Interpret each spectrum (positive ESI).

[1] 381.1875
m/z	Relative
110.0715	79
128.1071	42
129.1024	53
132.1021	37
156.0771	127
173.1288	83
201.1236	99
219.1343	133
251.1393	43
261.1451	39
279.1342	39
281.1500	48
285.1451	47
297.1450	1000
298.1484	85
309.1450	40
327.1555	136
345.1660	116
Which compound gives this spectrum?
Ion C15H29N2O9+, likely [M+H]+ of C15H28N2O9; structure open. Retention time: 0.6 min.
Assigned peaks: 345.1660: C15H25N2O7+ (2 H2O lost) | 327.1555: C15H23N2O6+ (3 H2O lost) | 297.1450: C14H21N2O5+ (CH8O4 lost) | 285.1451: C13H21N2O5+ (C2H8O4 lost) | 281.1500: C14H21N2O4+ | 251.1393: C13H19N2O3+ | 219.1343: C9H19N2O4+ | 201.1236: C9H17N2O3+ | 173.1288: C8H17N2O2+ | 128.1071: C7H14NO+

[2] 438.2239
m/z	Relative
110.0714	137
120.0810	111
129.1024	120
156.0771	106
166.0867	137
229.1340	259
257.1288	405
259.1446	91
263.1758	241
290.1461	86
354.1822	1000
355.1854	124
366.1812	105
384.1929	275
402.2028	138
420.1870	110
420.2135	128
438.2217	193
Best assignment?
Ion C21H32N3O7+, likely [M+H]+ of C21H31N3O7; structure open. Retention time: 0.6 min.
Assigned peaks: 438.2217: C21H32N3O7+ (precursor) | 420.2135: C21H30N3O6+ (H2O lost) | 402.2028: C21H28N3O5+ (2 H2O lost) | 384.1929: C21H26N3O4+ (3 H2O lost) | 366.1812: C21H24N3O3+ (H8O4 lost) | 354.1822: C20H24N3O3+ (CH8O4 lost) | 263.1758: C15H23N2O2+ | 259.1446: C15H19N2O2+ | 257.1288: C15H17N2O2+ | 229.1340: C14H17N2O+ | 166.0867: C9H12NO2+ | 156.0771: C6H10N3O2+ | 110.0714: C5H8N3+

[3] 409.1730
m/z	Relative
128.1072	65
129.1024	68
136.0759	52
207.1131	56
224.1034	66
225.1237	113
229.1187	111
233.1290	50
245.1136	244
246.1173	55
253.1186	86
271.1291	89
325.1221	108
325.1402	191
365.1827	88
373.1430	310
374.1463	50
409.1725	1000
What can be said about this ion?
Best ion formula, uncertain: C18H25N4O7+. A better scan would help confirm this. Retention time: 0.7 min.
Assigned peaks: 409.1725: C18H25N4O7+ (precursor) | 365.1827: C17H25N4O5+ (CO2 lost) | 325.1402: C15H21N2O6+ (C3H4N2O lost) | 271.1291: C12H19N2O5+ | 253.1186: C12H17N2O4+ | 245.1136: C10H17N2O5+ | 233.1290: C13H17N2O2+ | 229.1187: C10H17N2O4+ | 225.1237: C11H17N2O3+ | 224.1034: C10H14N3O3+ | 207.1131: C11H15N2O2+ | 136.0759: C8H10NO+ | 128.1072: C7H14NO+

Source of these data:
Sample origin: Bradyrhizobium sp. CF659
Instrument: Q Exactive
Extract: methanol-water (1:1)
Strain: Bradyrhizobium sp. CF659
Material: culture supernatant
Method: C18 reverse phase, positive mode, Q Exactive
Medium: R2A
Project: Populus trees 153 microbial isolates
Accession: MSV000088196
